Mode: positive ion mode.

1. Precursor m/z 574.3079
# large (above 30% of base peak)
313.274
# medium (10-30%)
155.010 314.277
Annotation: Probably LPI 16:0, C25H49O12P, as [M+H]+. What was isolated is the M+1 isotope of that ion. Estimated probability 0.81. RT 406 s.

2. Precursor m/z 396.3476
# large (above 30% of base peak)
86.098 132.102 [C6H14NO2+]
# medium (10-30%)
87.100
# small (below 10%)
121.102 135.117 [C10H15+] 149.130 184.072 337.209
Annotation: Probably FA 18:1 amide of leucine, C24H45NO3, as [M+H]+. This scan alone may not settle the call. Estimated probability 0.77. RT 539 s.

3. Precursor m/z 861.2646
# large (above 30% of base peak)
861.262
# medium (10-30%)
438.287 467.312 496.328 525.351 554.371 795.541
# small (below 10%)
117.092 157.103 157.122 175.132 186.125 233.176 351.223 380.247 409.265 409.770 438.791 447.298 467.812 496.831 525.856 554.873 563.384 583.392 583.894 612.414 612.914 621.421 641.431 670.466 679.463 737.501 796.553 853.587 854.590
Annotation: Small ions: 157.122 C9H17O2+. RT 689 s.

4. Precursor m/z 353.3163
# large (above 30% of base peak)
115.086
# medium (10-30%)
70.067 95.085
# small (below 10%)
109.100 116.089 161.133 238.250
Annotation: Small ions: 161.133 C12H17+, 115.086 C5H11N2O+. Formula candidates: C21H41N2O2+ 0.42. RT 483 s.

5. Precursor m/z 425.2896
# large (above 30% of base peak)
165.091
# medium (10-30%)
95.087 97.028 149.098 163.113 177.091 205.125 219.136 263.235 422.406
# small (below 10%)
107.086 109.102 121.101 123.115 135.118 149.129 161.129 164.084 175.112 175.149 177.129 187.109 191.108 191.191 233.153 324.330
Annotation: Losses from the precursor: C6H10O5 to 263.235. Small ions: 165.091 C10H13O2+, 121.101 C9H13+, 107.086 C8H11+, 97.028 C5H5O2+. RT 628 s.

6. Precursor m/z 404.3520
# large (above 30% of base peak)
121.065 [C8H9O+]
# medium (10-30%)
122.068 138.091 [C8H12NO+] 404.352 [C26H46NO2+ (precursor)]
Annotation: Likely formula C26H45NO2 ([M+H]+, ion C26H46NO2+). This scan alone may not settle the call. Estimated probability 0.86. RT 552 s.

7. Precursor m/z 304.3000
# large (above 30% of base peak)
304.300 [C21H38N+ (precursor)]
# medium (10-30%)
80.050 [C5H6N+]
# small (below 10%)
81.054
Annotation: [M]+ of C21H38N: Cetylpyridinium, CCCCCCCCCCCCCCCC[n+]1ccccc1, or an isomer much like it. Class: Pyridines and derivatives. Estimated probability 0.91. RT 464 s.
Possible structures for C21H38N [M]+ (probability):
- Cetylpyridinium, CCCCCCCCCCCCCCCC[n+]1ccccc1 0.91
- none of these 0.09

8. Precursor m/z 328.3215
# large (above 30% of base peak)
310.311 [C20H40NO+ (loss of H2O)] 311.297
# medium (10-30%)
62.063 95.085 [C7H11+] 109.101 [C8H13+]
# small (below 10%)
85.100 [C6H13+] 312.298
Annotation: Ion formula probably C20H42NO2+. The call may need more than this one scan. Estimated probability 0.79. RT 522 s.

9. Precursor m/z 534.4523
# large (above 30% of base peak)
149.096 [C10H13O+]
# medium (10-30%)
135.080 [C9H11O+] 150.101 153.092 [C9H13O2+] 195.101 [C11H15O3+] 264.270 415.395 433.403 [C29H53O2+]
# small (below 10%)
282.280 [C18H36NO+] 434.407
Annotation: The ion is C33H60NO4+. This scan alone may not settle the call. Estimated probability 0.93. RT 678 s.

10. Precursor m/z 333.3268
# large (above 30% of base peak)
333.328 [C22H41N2+ (precursor)]
# medium (10-30%)
123.092 [C7H11N2+]
# small (below 10%)
124.097 318.303 [C21H38N2+•]
Annotation: [M]+ of C22H41N2; probably N,N-dimethyl-1-pentadecylpyridin-1-ium-4-amine, CCCCCCCCCCCCCCC[n+]1ccc(N(C)C)cc1 or a near isomer. Estimated probability 0.73. RT 647 s.
Possible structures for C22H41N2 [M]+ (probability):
- N,N-dimethyl-1-pentadecylpyridin-1-ium-4-amine, CCCCCCCCCCCCCCC[n+]1ccc(N(C)C)cc1 0.73
- none of these 0.27

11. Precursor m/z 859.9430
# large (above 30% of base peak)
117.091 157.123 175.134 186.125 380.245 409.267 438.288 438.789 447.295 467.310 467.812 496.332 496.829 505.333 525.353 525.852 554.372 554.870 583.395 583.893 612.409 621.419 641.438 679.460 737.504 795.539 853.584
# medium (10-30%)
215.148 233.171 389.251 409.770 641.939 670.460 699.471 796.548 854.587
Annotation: Small ions: 157.123 C9H17O2+, 117.091 C6H13O2+. RT 689 s.

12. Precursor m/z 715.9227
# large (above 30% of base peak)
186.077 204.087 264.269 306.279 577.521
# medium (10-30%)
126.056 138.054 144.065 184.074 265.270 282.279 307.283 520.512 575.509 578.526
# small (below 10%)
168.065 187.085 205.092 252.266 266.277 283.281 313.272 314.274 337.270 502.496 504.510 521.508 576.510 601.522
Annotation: Small ions: 144.065 C6H10NO3+, 126.056 C6H8NO2+. RT 559 s.

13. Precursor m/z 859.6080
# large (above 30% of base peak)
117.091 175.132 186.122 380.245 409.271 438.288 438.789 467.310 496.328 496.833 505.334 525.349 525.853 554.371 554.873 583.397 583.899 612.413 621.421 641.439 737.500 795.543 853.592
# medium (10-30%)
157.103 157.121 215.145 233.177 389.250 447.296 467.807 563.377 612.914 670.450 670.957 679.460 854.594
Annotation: Small ions: 117.091 C6H13O2+. RT 690 s.

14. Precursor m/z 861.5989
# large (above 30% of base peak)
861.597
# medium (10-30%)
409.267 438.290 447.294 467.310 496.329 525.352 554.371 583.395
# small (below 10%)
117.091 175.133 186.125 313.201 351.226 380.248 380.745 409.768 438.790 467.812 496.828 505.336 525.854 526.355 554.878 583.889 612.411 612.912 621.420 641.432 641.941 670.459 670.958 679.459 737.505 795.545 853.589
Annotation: Small ions: 117.091 C6H13O2+. RT 690 s.

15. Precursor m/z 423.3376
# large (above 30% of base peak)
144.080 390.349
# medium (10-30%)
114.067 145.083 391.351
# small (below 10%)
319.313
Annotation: Probably FA 18:2 amide of tryptamine, C28H42N2O, as [M+H]+. RT 533 s.

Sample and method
Source given for the study: food metagenome
Mass spectrometer: maXis
Setting: solid material, frozen
Food category: food_source_complex
Material: Other_meats_based_zoo
Extract: ethanol-water (19:1)
Method: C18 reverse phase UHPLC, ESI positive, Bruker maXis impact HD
Study: GFOP - Food - Beverage - Data set 1
